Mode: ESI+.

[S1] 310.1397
**++++ above 50% of base peak** 207.113 [C11H15N2O2+]
**+++ 15-50%** 120.081 [C8H10N+]
**++ 4-15%** 87.055 [C3H7N2O+] / 144.081 [C10H10N+] / 162.092 [C10H12NO+] / 223.108 [C11H15N2O3+ (C3H5NO2 lost)] / 235.108 [C12H15N2O3+ (C2H5NO2 lost)]
**+ below 4%** 166.086 / 292.121 / 293.112
Identity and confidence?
Likely Ser-Phe-Gly, NC(CO)C(=O)NC(Cc1ccccc1)C(=O)NCC(=O)O or a close isomer (C14H19N3O5, [M+H]+). Class: Polypeptides. Eluted at 140 s.
Ranked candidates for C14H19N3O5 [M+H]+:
  Ser-Phe-Gly, NC(CO)C(=O)NC(Cc1ccccc1)C(=O)NCC(=O)O: 0.75
  none of these: 0.25

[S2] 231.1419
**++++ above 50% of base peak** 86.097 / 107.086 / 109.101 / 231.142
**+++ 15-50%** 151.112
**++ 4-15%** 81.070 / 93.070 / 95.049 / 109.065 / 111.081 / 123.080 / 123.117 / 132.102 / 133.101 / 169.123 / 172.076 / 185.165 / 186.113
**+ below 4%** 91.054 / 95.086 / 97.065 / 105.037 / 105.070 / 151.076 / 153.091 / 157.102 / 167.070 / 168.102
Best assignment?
Low-mass fragments fit 132.102 C6H14NO2+, 111.081 C7H11O+, 109.101 C8H13+, 81.070 C6H9+. Eluted at 142 s.

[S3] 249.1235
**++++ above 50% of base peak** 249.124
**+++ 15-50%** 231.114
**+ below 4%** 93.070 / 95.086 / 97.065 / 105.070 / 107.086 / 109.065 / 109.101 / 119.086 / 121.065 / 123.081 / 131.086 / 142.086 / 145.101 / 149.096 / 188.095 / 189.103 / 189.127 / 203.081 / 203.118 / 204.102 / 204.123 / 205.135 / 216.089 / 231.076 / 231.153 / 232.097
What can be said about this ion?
Best ion formula, uncertain: C13H17N2O3+. This scan alone may not settle the call. Eluted at 152 s.

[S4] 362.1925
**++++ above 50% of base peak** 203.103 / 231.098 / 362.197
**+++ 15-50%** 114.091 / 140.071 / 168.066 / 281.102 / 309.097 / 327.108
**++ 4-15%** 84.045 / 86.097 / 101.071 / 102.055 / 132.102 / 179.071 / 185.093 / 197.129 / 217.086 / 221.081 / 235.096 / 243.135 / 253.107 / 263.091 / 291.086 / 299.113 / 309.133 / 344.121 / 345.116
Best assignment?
Low-mass fragments fit 168.066 C8H10NO3+, 140.071 C7H10NO2+, 132.102 C6H14NO2+, 114.091 C6H12NO+, 102.055 C4H8NO2+, 101.071 C4H9N2O+, 86.097 C5H12N+, 84.045 C4H6NO+. Possible markers: 86.097 (leucine or isoleucine immonium). Eluted at 163 s.

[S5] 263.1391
**++++ above 50% of base peak** 263.140 [C14H19N2O3+ (precursor)]
**++ 4-15%** 87.044 [C4H7O2+] / 245.095 / 245.130
**+ below 4%** 91.054 [C7H7+] / 93.070 [C7H9+] / 95.086 [C7H11+] / 105.070 [C8H9+] / 109.065 [C7H9O+] / 116.071 [C5H10NO2+] / 119.085 [C9H11+] / 120.081 [C8H10N+] / 137.097 [C9H13O+] / 147.080 [C10H11O+] / 154.086 [C8H12NO2+] / 157.102 [C12H13+] / 165.091 [C10H13O2+ (C4H6N2O lost)] / 166.086 [C9H12NO2+ (C5H7NO lost)] / 175.112 [C12H15O+ (C2H4N2O2 lost)] / 201.102 [C12H13N2O+ (C2H6O2 lost)] / 203.082 [C11H11N2O2+ (C3H8O lost)] / 203.107 [C13H15O2+ (CH4N2O lost)] / 217.098 [C12H13N2O2+ (C2H6O lost)] / 217.135 / 218.118 [C13H16NO2+ (CH3NO lost)] / 231.113 [C13H15N2O2+ (CH4O lost)] / 245.055 / 246.113 [C14H16NO3+ (NH3 lost)]
Best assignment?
Best ion formula, uncertain: C14H19N2O3+. Eluted at 173 s.
Ranked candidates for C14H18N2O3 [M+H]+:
  Reposal, CCC1(C2=CC3CCC(C2)C3)C(=O)NC(=O)NC1=O: 0.31
  5-[(5S,7R)-3-hydroxy-1-adamantyl]-1H-pyrimidine-2,4-dione, O=c1[nH]cc(C23CC4CC(CC(O)(C4)C2)C3)c(=O)[nH]1: 0.06
  Methohexital, C=CCC1(C(C)C#CCC)C(=O)NC(=O)N(C)C1=O: 0.05
  4-(2-adamantyl)-5-oxo-1,2-dihydropyrazole-3-carboxylic acid, O=C(O)c1[nH][nH]c(=O)c1C1C2CC3CC(C2)CC1C3: 0.04
  none of these: 0.54

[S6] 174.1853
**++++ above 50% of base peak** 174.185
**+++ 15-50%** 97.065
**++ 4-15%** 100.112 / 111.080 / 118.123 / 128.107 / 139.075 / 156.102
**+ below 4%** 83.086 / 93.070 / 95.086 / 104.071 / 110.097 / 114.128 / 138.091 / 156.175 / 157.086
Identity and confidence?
The ion is C10H24NO+. Eluted at 182 s.

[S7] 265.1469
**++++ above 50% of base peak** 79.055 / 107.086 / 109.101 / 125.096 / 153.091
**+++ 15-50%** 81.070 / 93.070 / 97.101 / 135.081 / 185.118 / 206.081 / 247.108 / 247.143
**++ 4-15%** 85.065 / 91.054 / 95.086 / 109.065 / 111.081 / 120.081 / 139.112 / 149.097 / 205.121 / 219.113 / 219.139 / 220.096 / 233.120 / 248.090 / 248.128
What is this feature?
Formula candidates: C12H25O4S+, score 0.88. The first would be C12H24O4S as [M+H]+. Under C12H25O4S+: peaks explained: 233.120 C11H21O3S+, 185.118 C10H17O3+, 153.091 C9H13O2+, 149.097 C10H13O+, 139.112 C9H15O+, 135.081 C9H11O+, 125.096 C8H13O+, 111.081 C7H11O+, 109.101 C8H13+, 109.065 C7H9O+, 107.086 C8H11+, 97.101 C7H13+, 95.086 C7H11+, 93.070 C7H9+, 91.054 C7H7+, 85.065 C5H9O+, 81.070 C6H9+, 79.055 C6H7+. Eluted at 188 s.

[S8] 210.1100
**++++ above 50% of base peak** 210.111 [C9H17NNaO3+ (precursor)]
**+++ 15-50%** 151.076 [C9H11O2+ (H6NNaO lost)] / 195.075
**++ 4-15%** 192.101
**+ below 4%** 87.044 [C4H7O2+] / 91.054 [C7H7+] / 95.049 [C6H7O+] / 107.086 / 108.089 / 109.065 [C7H9O+] / 117.091 [C6H13O2+ (C3H4NNaO lost)] / 119.049 [C8H7O+ (CH10NNaO2 lost)] / 122.060 [C7H8NO+ (C2H9NaO2 lost)] / 123.080 [C8H11O+ (CH6NNaO2 lost)] / 126.091 / 136.076 [C8H10NO+ (CH7NaO2 lost)] / 150.092 [C9H12NO+ (H5NaO2 lost)] / 164.070 / 164.106 / 165.092 / 168.066 / 168.101 [C9H14NO2+ (H3NaO lost)] / 174.092 / 178.051 / 178.087 / 192.066 / 192.139 / 193.085
Annotation?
Best ion formula, uncertain: C9H17NNaO3+. This ion alone may not settle the call. Eluted at 241 s.

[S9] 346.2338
**++++ above 50% of base peak** 187.144 [C9H19N2O2+]
**+++ 15-50%** 86.097 [C5H12N+] / 215.139 [C10H19N2O3+] / 293.139 / 311.112 / 346.238
**++ 4-15%** 95.049 [C6H7O+] / 99.044 [C5H7O2+] / 101.071 [C4H9N2O+] / 109.065 [C7H9O+] / 151.076 [C9H11O2+] / 165.091 [C10H13O2+] / 167.107 [C10H15O2+] / 177.091 [C11H13O2+] / 191.107 / 205.086 / 219.102 / 221.118 [C13H17O3+] / 237.112 / 247.097 / 247.134 / 265.108 / 265.142 / 275.128 / 283.118 / 293.102 / 311.149 / 329.121
Which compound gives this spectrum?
Tentatively Thr-Leu-Ile, CCC(C)C(NC(=O)C(CC(C)C)NC(=O)C(N)C(C)O)C(=O)O or a related isomer (C16H31N3O5, [M+H]+). This scan alone may not settle the call. Eluted at 249 s.

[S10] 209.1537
**++++ above 50% of base peak** 109.065 [C7H9O+] / 123.080 [C8H11O+ (C5H10O lost)] / 151.112 [C10H15O+ (C3H6O lost)]
**+++ 15-50%** 81.070 [C6H9+] / 85.065 [C5H9O+] / 93.070 [C7H9+] / 95.049 [C6H7O+] / 95.086 [C7H11+] / 99.044 [C5H7O2+] / 99.080 [C6H11O+] / 105.070 [C8H9+] / 107.086 [C8H11+] / 109.101 [C8H13+] / 119.086 [C9H11+ (C4H10O2 lost)] / 121.101 [C9H13+ (C4H8O2 lost)] / 131.086 [C10H11+ (C3H10O2 lost)] / 133.101 [C10H13+ (C3H8O2 lost)] / 135.080 [C9H11O+ (C4H10O lost)] / 145.101 [C11H13+ (C2H8O2 lost)] / 149.096 [C10H13O+ (C3H8O lost)] / 149.133 [C11H17+ (C2H4O2 lost)] / 151.076 [C9H11O2+ (C4H10 lost)] / 153.091 [C9H13O2+ (C4H8 lost)] / 163.112 [C11H15O+ (C2H6O lost)] / 173.132 [C13H17+ (2 H2O lost)] / 191.106 / 191.143 [C13H19O+ (H2O lost)] / 209.153 [C13H21O2+ (precursor)]
What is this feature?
The ion is C13H21O2+. This scan alone may not settle the call. Eluted at 298 s.

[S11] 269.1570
**++++ above 50% of base peak** 159.117 [C12H15+]
**+++ 15-50%** 201.164 [C15H21+ (H4O2S lost)]
**++ 4-15%** 93.070 [C7H9+] / 95.086 [C7H11+] / 97.065 [C6H9O+] / 105.070 [C8H9+] / 107.086 [C8H11+] / 109.065 [C7H9O+] / 119.086 [C9H11+] / 121.101 [C9H13+] / 123.081 [C8H11O+] / 131.086 [C10H11+] / 133.101 [C10H13+] / 139.058 [C8H11S+] / 143.129 / 145.101 [C11H13+] / 147.117 [C11H15+] / 157.101 [C12H13+] / 161.133 [C12H17+] / 173.133 [C13H17+ (C2H8O2S lost)] / 175.112 [C12H15O+ (C3H10OS lost)] / 175.148 [C13H19+ (C2H6O2S lost)] / 193.105 [C12H17S+ (C3H8O2 lost)] / 202.172 / 217.159 [C15H21O+ (H4OS lost)] / 233.155 [C15H21O2+ (H4S lost)] / 251.144 / 269.157 [C15H25O2S+ (precursor)]
What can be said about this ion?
Best ion formula, uncertain: C15H25O2S+. Eluted at 354 s.

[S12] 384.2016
**++++ above 50% of base peak** 349.166
**+++ 15-50%** 99.044 [C5H7O2+] / 123.080 [C8H11O+] / 135.081 [C9H11O+] / 145.101 [C11H13+] / 229.123 / 243.138 [C16H19O2+] / 257.154 [C17H21O2+] / 285.150 [C18H21O3+ (CH9NO4 lost)] / 303.124 [C17H19O5+ (C2H11NO2 lost)] / 303.160 [C18H23O4+ (CH7NO3 lost)] / 311.212 / 313.145 [C19H21O4+ (H9NO3 lost)] / 321.134 [C17H21O6+ (C2H9NO lost)] / 321.171 [C18H25O5+ (CH5NO2 lost)] / 331.155 [C19H23O5+ (2 H2O + NH3 lost)] / 331.192 / 349.128 / 349.202 / 367.139 / 367.177
**++ 4-15%** 109.065 [C7H9O+] / 139.075 [C8H11O2+] / 159.117 [C12H15+] / 231.139 [C15H19O2+] / 271.133 [C17H19O3+] / 289.144 [C17H21O4+ (C2H9NO3 lost)] / 313.181
Which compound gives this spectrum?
Likely formula C19H26O7 ([M+NH4]+, ion C19H30NO7+). Eluted at 365 s.

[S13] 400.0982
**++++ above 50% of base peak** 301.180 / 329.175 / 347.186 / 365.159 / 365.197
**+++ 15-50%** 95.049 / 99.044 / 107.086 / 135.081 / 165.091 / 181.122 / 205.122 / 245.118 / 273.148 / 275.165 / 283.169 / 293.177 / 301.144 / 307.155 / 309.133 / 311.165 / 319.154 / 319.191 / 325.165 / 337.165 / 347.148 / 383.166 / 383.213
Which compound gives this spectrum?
Low-mass fragments fit 165.091 C10H13O2+, 135.081 C9H11O+, 107.086 C8H11+, 99.044 C5H7O2+, 95.049 C6H7O+. Eluted at 379 s.

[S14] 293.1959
**++++ above 50% of base peak** 101.060 [C5H9O2+]
**++ 4-15%** 85.065 [C5H9O+] / 95.049 [C6H7O+] / 95.086 [C7H11+] / 107.085 [C8H11+] / 108.057 / 109.065 [C7H9O+] / 119.086 [C9H11+] / 121.101 [C9H13+] / 123.080 [C8H11O+] / 135.080 [C9H11O+] / 145.101 [C11H13+] / 159.117 [C12H15+] / 165.091 / 173.097 / 175.112 [C12H15O+] / 187.111 / 189.127 [C13H17O+] / 215.107 / 229.122 / 233.117 / 247.132 / 257.117 / 257.154 / 275.128 / 275.164
**+ below 4%** 113.060 / 133.101
Which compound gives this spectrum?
Likely formula C14H28O6 ([M+H]+, ion C14H29O6+). Eluted at 383 s.

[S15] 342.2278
**++++ above 50% of base peak** 154.123 [C9H16NO+]
**+++ 15-50%** 140.107 [C8H14NO+] / 172.133 [C9H18NO2+] / 261.149 [C16H21O3+ (C2H11NO2 lost)] / 279.160 / 289.145 / 307.155 / 325.166
**++ 4-15%** 93.070 [C7H9+] / 95.086 [C7H11+] / 107.086 [C8H11+] / 109.101 [C8H13+] / 119.086 [C9H11+] / 121.101 [C9H13+] / 133.101 [C10H13+] / 137.096 [C9H13O+] / 153.091 [C9H13O2+] / 175.112 [C12H15O+] / 233.154 [C15H21O2+] / 243.138 [C16H19O2+ (C2H13NO3 lost)] / 247.133 [C15H19O3+ (C3H13NO2 lost)] / 262.189 / 279.218 / 289.181 [C18H25O3+ (2 H2O + NH3 lost)] / 296.242 / 307.119 / 307.191 [C18H27O4+ (H2O + NH3 lost)] / 325.130
Identity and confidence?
Likely formula C18H31NO5 ([M+H]+, ion C18H32NO5+). Eluted at 389 s.

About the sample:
Source given for the study: environmental samples
Mass spectrometer: Q Exactive
Study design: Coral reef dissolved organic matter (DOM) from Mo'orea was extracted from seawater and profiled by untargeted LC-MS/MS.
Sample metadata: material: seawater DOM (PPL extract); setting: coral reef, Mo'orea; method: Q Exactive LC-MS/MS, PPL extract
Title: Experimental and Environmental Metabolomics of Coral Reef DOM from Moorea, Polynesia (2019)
